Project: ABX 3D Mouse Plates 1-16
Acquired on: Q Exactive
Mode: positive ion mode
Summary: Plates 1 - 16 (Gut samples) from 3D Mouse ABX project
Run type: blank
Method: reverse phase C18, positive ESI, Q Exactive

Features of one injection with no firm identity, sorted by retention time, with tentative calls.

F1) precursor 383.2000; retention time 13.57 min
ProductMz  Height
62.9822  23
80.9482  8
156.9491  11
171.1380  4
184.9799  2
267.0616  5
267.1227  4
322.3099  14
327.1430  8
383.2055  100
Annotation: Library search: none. No confident formula.

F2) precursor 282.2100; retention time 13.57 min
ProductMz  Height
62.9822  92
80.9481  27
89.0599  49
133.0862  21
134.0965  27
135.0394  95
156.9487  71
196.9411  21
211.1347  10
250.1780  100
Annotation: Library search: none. No confident formula.

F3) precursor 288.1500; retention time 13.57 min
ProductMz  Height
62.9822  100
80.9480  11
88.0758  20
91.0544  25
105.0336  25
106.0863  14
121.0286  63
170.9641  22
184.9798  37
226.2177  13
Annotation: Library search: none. No confident formula. By mass alone: 91.0544 C7H7+, 88.0758 C4H10NO+.
